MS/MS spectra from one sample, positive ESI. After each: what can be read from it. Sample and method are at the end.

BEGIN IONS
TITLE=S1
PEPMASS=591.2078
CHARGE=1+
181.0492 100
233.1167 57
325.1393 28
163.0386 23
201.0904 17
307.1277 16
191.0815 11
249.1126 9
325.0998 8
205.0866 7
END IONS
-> Unknown. Retention 5.0 min.

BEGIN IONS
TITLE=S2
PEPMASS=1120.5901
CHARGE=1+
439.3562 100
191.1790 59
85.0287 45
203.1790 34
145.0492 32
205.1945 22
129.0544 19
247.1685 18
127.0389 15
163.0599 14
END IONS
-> Assigned ions: 439.3562 C30H47O2+, 191.1790 C14H23+. Tentatively CC1OC(OC2C(CO)OC(OC(=O)C34CCC(C)(C)CC3C3=CCC5C6(C)CCC(OC7OC(C(=O)O)C(O)C(O)C7OC7OC(CO)C(O)C(O)C7O)C(C)(C)C6CCC5(C)C3(C)CC4)C(O)C2O)C(O)C(O)C1O or a related isomer (C54H86O23, [M+NH4]+). Likely class: Prenol lipids. Confidence 0.53. Retention 5.6 min.
Chance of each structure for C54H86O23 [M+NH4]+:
0.21 Cyaonoside A, CC1OC(OC2C(O)C(C(=O)O)OC(OC3CCC4(C)C(CCC5(C)C4CC=C4C6CC(C)(C)CCC6(C(=O)OC6OC(CO)C(O)C(O)C6O)CCC45C)C3(C)C)C2OC2OC(CO)C(O)C(O)C2O)C(O)C(O)C1O
0.19 CC1OC(OC2C(OC3C(OC4CCC5(C)C(CCC6(C)C5CC=C5C7CC(C)(C)CCC7(C(=O)OC7OC(CO)C(O)C(O)C7O)CCC56C)C4(C)C)OC(C(=O)O)C(O)C3O)OC(CO)C(O)C2O)C(O)C(O)C1O
0.09 CC1OC(OC2C(O)C(CO)OC(OC3C(OC4CCC5(C)C(CCC6(C)C5CC=C5C7CC(C)(C)CCC7(C(=O)OC7OC(CO)C(O)C(O)C7O)CCC56C)C4(C)C)OC(C(=O)O)C(O)C3O)C2O)C(O)C(O)C1O
0.06 CC1OC(OC2C(CO)OC(OC(=O)C34CCC(C)(C)CC3C3=CCC5C6(C)CCC(OC7OC(C(=O)O)C(O)C(O)C7OC7OC(CO)C(O)C(O)C7O)C(C)(C)C6CCC5(C)C3(C)CC4)C(O)C2O)C(O)C(O)C1O
0.45 something else

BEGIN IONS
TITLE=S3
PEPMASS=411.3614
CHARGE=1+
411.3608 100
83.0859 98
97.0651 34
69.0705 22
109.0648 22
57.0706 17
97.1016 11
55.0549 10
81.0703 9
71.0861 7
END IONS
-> [M+H]+ of C29H46O; best candidate, uncertain: Stigmasta-4,22-dien-3-one, CCC(C=CC(C)C1CCC2C3CCC4=CC(=O)CCC4(C)C3CCC12C)C(C)C. Confidence 0.59. Retention 8.2 min.
Chance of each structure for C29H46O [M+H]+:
0.59 Stigmasta-4,22-dien-3-one, CCC(C=CC(C)C1CCC2C3CCC4=CC(=O)CCC4(C)C3CCC12C)C(C)C
0.41 something else

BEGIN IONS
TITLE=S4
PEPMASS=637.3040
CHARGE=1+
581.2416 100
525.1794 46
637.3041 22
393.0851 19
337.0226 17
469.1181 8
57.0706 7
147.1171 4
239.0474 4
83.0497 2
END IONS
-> Losses from the precursor: C4H8 to 581.2416. C37H41N4O6+; most likely C37H40N4O6 as [M+H]+. No structure assigned. Likely class: Tetrapyrroles and derivatives. This scan alone may not settle the call. Confidence 0.80. Retention 8.2 min.
Chance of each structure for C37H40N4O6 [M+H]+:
0.19 C=Cc1c(C)c2cc3nc(c(CC(=O)OC)c4nc(cc5[nH]c(cc1[nH]2)c(C)c5CC)C(C)=C4C(=O)OC)C(=CCC(=O)OC)C3C
0.81 something else

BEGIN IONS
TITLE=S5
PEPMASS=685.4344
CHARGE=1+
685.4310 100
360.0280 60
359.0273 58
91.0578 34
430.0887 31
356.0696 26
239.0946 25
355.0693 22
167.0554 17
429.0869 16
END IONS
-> The ion is C42H63NaO4P+. Another ion of the same compound would help confirm this. Retention 8.3 min.

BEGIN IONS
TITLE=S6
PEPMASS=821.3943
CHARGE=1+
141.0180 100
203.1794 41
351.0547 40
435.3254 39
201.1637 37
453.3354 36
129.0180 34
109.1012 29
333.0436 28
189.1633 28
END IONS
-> C42H61O16+; most likely C42H60O16 as [M+H]+. No structure assigned. Confidence 0.84. Retention 6.7 min.

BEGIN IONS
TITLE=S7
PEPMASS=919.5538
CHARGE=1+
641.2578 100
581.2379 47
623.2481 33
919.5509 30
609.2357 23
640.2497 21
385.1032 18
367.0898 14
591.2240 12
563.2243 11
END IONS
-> C55H75N4O8+; most likely C55H74N4O8 as [M+H]+. No structure assigned. This scan alone may not settle the call. Confidence 0.74. Retention 7.8 min.
Chance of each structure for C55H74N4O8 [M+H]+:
0.09 CCC1=C(C=O)c2cc3[nH]c(cc4nc(c5c6[nH]c(cc1n2)c(C)c6C(=O)C5C(=O)OC)C(CCC(=O)OCC=C(C)CCCC(C)CCCC(C)CCCC(C)C)C4C)c(C)c3C(O)CO (in silico)
0.04 CCC1=C(C)C2=CC3=NC(=C(C)C3=C(C)O)C=C3NC(=C4C5=NC(=CC1=N2)C(C)=C5C(=O)OC4(O)C(=O)OC)C(CCC(=O)OCC=C(C)CCCC(C)CCCC(C)CCCC(C)C)C3C
0.87 something else

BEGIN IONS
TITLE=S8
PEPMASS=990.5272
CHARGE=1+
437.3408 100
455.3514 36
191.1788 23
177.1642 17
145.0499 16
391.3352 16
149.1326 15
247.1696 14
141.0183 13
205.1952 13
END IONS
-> Tentatively CC1(C)CCC2(C(=O)OC3OC(CO)C(O)C(O)C3O)CCC3(C)C(=CCC4C5(C)CCC(OC6OC(C(=O)O)C(O)C(O)C6OC6OC(CO)C(O)C(O)C6O)C(C)(CO)C5CCC43C)C2C1 or a related isomer (C48H76O20, [M+NH4]+). Likely class: Prenol lipids. Confidence 0.52. Retention 5.3 min.
Chance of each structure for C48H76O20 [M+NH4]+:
0.10 CC1(C)CCC2(C(=O)OC3OC(CO)C(O)C(O)C3O)CCC3(C)C(=CCC4C5(C)CCC(OC6OC(C(=O)O)C(O)C(O)C6OC6OC(CO)C(O)C(O)C6O)C(C)(CO)C5CCC43C)C2C1
0.03 CC1(C)CCC2(C(=O)OC3OC(CO)C(O)C(O)C3O)CCC3(C)C(=CCC4C5(C)CCC(OC6OC(C(=O)O)C(O)C(OC7OC(CO)C(O)C(O)C7O)C6O)C(C)(CO)C5CCC43C)C2C1
0.87 something else

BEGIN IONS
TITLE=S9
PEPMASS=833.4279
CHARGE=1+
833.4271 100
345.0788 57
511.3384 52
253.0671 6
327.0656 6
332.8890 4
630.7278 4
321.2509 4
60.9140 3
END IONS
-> C42H66NaO15+; most likely C42H66O15 as [M+Na]+. No structure assigned. Confidence 0.81. Retention 6.4 min.

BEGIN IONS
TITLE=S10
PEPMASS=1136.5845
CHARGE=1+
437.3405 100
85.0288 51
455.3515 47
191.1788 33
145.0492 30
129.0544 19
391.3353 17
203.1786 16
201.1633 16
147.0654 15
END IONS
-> Fragments: 437.3405 C30H45O2+, 85.0288 C4H5O2+. Tentatively Lablaboside B, CC1OC(OC2C(OC3C(OC4CCC5(C)C(CCC6(C)C5CC=C5C7CC(C)(C)CCC7(C(=O)OC7OC(CO)C(O)C(O)C7O)CCC56C)C4(C)CO)OC(C(=O)O)C(O)C3O)OC(CO)C(O)C2O)C(O)C(O)C1O or a related isomer (C54H86O24, [M+NH4]+). Confidence 0.52. Retention 5.1 min.

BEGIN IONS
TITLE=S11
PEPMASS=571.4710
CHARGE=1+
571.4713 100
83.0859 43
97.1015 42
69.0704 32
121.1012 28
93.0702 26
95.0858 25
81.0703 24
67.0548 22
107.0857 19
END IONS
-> Best ion formula, uncertain: C37H63O4+. Retention 7.8 min.

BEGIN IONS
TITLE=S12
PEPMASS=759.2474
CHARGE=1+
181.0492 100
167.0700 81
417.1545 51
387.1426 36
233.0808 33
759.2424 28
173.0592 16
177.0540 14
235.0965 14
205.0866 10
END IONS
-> Fragments: 181.0492 C9H9O4+, 167.0700 C9H11O3+. Best ion formula, uncertain: C37H43O17+. Likely class: Lignan glycosides. Confidence 0.78. Retention 5.1 min.

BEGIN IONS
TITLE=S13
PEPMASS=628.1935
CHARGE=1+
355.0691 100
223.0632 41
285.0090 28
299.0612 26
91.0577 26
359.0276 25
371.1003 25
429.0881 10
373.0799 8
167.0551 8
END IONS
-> Likely siloxane background ion. Confidence 0.95. Retention 8.2 min.

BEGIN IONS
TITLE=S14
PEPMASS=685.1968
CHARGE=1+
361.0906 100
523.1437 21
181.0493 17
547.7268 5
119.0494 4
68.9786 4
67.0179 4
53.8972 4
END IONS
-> Losses from the precursor: C6H10O5 to 523.1437, C12H20O10 to 361.0906. Main product ions: 523.1437 C24H27O13+, 361.0906 C18H17O8+. Tentatively Chrysosplenol C 6,4'-diglucoside, COc1cc(-c2oc3cc(OC)c(OC4OC(CO)C(O)C(O)C4O)c(O)c3c(=O)c2OC)ccc1OC1OC(CO)C(O)C(O)C1O or a related isomer (C30H36O18, [M+H]+). Confidence 0.52. Retention 5.1 min.
Chance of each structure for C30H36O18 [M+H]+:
0.30 Germanaism C, COc1cc(-c2coc3cc(OC4OC(COC5OC(CO)C(O)C(O)C5O)C(O)C(O)C4O)c(OC)c(O)c3c2=O)cc(O)c1OC
0.04 Chrysosplenol C 6,4'-diglucoside, COc1cc(-c2oc3cc(OC)c(OC4OC(CO)C(O)C(O)C4O)c(O)c3c(=O)c2OC)ccc1OC1OC(CO)C(O)C(O)C1O
0.66 something else

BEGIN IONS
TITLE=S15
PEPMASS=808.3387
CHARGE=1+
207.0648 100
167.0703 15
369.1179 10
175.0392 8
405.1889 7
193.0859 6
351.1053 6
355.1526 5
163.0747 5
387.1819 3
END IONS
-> Best ion formula, uncertain: C39H54NO17+. Another ion of the same compound would help confirm this. Confidence 0.66. Retention 5.1 min.

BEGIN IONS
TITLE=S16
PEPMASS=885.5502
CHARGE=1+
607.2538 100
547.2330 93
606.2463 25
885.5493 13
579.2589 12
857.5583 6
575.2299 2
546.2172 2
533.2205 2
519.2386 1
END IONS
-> Tentatively Pheophytin-b, C=Cc1c(C)c2cc3nc(c4c5[nH]c(cc6nc(cc1[nH]2)C(C=O)=C6CC)c(C)c5C(=O)C4C(=O)OC)C(CCC(=O)OCC=C(C)CCCC(C)CCCC(C)CCCC(C)C)C3C or a related isomer (C55H72N4O6, [M+H]+). Likely class: Tetrapyrroles and derivatives. Confidence 0.67. Retention 7.6 min.
Chance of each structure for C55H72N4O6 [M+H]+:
0.67 Pheophytin-b, C=Cc1c(C)c2cc3nc(c4c5[nH]c(cc6nc(cc1[nH]2)C(C=O)=C6CC)c(C)c5C(=O)C4C(=O)OC)C(CCC(=O)OCC=C(C)CCCC(C)CCCC(C)CCCC(C)C)C3C
0.33 something else

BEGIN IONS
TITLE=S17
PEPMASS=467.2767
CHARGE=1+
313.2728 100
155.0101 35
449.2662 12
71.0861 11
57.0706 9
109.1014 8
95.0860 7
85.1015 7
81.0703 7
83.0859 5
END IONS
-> Losses from the precursor: H2O to 449.2662. Fragments: 449.2662 C22H42O7P+, 313.2728 C19H37O3+, 155.0101 C3H8O5P+. Best ion formula, uncertain: C22H44O8P+. Confidence 0.68. Retention 7.3 min.

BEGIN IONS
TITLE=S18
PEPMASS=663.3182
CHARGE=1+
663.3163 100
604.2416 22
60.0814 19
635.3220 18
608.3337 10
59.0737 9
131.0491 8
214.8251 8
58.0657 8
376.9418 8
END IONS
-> Losses from the precursor: CO to 635.3220, C3H9N to 604.2416. Small ions: 60.0814 C3H10N+, 58.0657 C3H8N+. Retention 5.2 min.

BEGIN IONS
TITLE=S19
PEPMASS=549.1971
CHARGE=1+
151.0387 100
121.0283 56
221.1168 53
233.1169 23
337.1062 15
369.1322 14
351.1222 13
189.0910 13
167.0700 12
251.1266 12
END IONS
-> Losses from the precursor: C6H12O6 to 369.1322. Best ion formula, uncertain: C27H33O12+. Confidence 0.59. Retention 5.0 min.

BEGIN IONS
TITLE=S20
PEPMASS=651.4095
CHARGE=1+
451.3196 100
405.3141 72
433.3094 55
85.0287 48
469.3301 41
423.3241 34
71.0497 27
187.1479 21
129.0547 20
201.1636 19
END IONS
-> C36H59O10+; most likely C36H58O10 as [M+H]+. No structure assigned. Confidence 0.94. Retention 6.0 min.
Chance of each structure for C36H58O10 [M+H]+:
0.09 CC1OC(OC(=O)C23CCC(C)(C)C(O)C2C2=CCC4C5(C)CC(O)C(O)C(C)(CO)C5CCC4(C)C2(C)CC3)C(O)C(O)C1O (in silico)
0.04 CC1OC(OC2C(O)CC3(C)C(CCC4(C)C3CC=C3C5CC(C)(C)CCC5(C(=O)O)C(O)CC34C)C2(C)CO)C(O)C(O)C1O
0.87 something else

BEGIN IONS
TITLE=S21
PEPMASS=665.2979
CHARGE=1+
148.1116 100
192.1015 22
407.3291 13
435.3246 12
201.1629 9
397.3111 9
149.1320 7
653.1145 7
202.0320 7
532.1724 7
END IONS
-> Best ion formula, uncertain: C25H49N2O18+. Another ion of the same compound would help confirm this. Confidence 0.53. Retention 5.6 min.

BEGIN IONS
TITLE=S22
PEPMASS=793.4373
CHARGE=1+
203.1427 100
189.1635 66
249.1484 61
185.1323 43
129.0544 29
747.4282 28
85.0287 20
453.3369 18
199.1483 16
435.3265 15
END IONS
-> Losses from the precursor: CH2O2 to 747.4282. Assigned ions: 203.1427 C14H19O+, 189.1635 C14H21+. Best ion formula, uncertain: C42H65O14+. Confidence 0.80. Retention 6.0 min.

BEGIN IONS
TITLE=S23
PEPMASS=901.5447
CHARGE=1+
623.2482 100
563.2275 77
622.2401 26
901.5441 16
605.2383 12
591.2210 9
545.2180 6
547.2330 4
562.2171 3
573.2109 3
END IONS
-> Fragment formulas: 623.2482 C35H35N4O7+, 605.2383 C35H33N4O6+, 591.2210 C34H31N4O6+, 563.2275 C33H31N4O5+. Tentatively C=CC1=C(C)C2=NC1=CC1=NC(=C(CC)C1=CO)C=c1[nH]c3c(c1C)C(=O)C(O)(C(=O)OC)C=3C1=NC(=C2)C(C)C1CCC(=O)OCC=C(C)CCCC(C)CCCC(C)CCCC(C)C or a related isomer (C55H72N4O7, [M+H]+). Confidence 0.51. Retention 7.8 min.
Chance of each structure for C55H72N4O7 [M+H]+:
0.51 C=CC1=C(C)C2=NC1=CC1=NC(=C(CC)C1=CO)C=c1[nH]c3c(c1C)C(=O)C(O)(C(=O)OC)C=3C1=NC(=C2)C(C)C1CCC(=O)OCC=C(C)CCCC(C)CCCC(C)CCCC(C)C
0.49 something else

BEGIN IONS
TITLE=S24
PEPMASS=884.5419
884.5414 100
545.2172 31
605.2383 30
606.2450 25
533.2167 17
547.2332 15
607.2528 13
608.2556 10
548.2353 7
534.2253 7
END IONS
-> Best ion formula, uncertain: C55H71N4O6+. What was isolated is the M+1 isotope of that ion. Confidence 0.52. Retention 8.2 min.

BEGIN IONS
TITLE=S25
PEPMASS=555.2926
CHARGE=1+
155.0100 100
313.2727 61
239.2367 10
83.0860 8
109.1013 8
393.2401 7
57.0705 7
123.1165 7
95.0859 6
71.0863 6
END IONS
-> Fragment formulas: 313.2727 C19H37O3+, 155.0100 C3H8O5P+. Likely the lipid LPI 16:0 (C25H49O12P, [M+H-H2O]+). Confidence 0.70. Retention 7.2 min.

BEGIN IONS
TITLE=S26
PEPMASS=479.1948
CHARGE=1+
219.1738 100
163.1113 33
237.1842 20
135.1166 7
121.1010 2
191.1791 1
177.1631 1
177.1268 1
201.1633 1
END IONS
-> Small ions: 135.1166 C10H15+. Formula candidates: C21H35O10S+ (score 0.27, explains 100%). Retention 5.8 min.

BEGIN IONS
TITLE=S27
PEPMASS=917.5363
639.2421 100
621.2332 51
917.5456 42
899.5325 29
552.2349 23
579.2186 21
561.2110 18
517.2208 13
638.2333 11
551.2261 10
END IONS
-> Best ion formula, uncertain: C54H77O12+. Another ion of the same compound would help confirm this. Confidence 0.65. Retention 7.9 min.

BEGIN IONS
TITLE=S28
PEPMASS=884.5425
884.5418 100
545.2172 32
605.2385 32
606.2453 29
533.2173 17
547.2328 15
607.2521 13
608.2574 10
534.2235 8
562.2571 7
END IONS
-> Best ion formula, uncertain: C55H71N4O6+. What was isolated is the M+1 isotope of that ion. Confidence 0.67. Retention 7.8 min.

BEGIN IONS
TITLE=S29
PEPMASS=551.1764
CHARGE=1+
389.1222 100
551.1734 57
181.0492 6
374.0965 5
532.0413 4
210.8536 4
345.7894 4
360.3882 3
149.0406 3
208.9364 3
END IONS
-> Losses from the precursor: C6H10O5 to 389.1222. Peaks explained: 389.1222 C20H21O8+, 181.0492 C9H9O4+. Best ion formula, uncertain: C26H31O13+. Confidence 0.54. Retention 5.2 min.
Chance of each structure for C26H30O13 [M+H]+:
0.14 COc1ccc(-c2oc3c(OC)c(OC)cc(OC)c3c(=O)c2OC2OC(CO)C(O)C(O)C2O)cc1OC
0.86 something else

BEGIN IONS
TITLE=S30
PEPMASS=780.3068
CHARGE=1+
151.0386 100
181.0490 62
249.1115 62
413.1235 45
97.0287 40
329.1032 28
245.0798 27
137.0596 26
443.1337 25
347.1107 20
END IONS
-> Best ion formula, uncertain: C37H50NO17+. Confidence 0.59. Retention 5.1 min.

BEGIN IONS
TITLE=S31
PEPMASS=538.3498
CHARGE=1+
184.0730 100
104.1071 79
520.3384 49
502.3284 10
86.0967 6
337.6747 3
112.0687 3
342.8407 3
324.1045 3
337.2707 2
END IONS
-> Losses from the precursor: H2O to 520.3384. Likely the lipid LPC 18:1;O (C26H52NO8P, [M+H]+). Confidence 0.89. Retention 7.2 min.

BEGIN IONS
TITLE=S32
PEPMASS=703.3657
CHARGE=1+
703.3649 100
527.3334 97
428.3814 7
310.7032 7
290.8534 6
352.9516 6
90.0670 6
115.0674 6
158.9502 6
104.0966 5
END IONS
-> Losses from the precursor: C6H8O6 to 527.3334. Best ion formula, uncertain: C36H56NaO12+. Confidence 0.76. Retention 6.2 min.

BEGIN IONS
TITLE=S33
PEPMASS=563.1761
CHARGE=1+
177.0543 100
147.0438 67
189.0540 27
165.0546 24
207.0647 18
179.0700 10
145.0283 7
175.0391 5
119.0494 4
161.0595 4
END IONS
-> Tentatively COC(=O)C1=COC(OC2OC(CO)C(O)C(O)C2O)C2C(CO)=CC(OC(=O)C=Cc3ccc(O)c(OC)c3)C12 or a related isomer (C27H32O14, [M+H-H2O]+). Confidence 0.50. Retention 5.1 min.
Chance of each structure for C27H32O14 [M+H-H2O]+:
0.38 COC(=O)C1=COC(OC2OC(CO)C(O)C(O)C2O)C2C(CO)=CC(OC(=O)C=Cc3ccc(O)c(OC)c3)C12
0.62 something else

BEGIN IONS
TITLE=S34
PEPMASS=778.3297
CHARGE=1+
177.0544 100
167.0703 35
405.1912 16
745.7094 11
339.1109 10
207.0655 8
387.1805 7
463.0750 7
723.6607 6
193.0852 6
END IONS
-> Best ion formula, uncertain: C38H52NO16+. This scan alone may not settle the call. Confidence 0.71. Retention 5.2 min.

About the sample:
Organism: Gardenia jasminoides
Instrument: Orbitrap Fusion
Study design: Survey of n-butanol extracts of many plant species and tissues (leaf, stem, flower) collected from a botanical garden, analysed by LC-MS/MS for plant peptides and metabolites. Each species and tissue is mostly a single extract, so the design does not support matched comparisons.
Setting: botanical garden, adult live plants
Material: stem
Dataset: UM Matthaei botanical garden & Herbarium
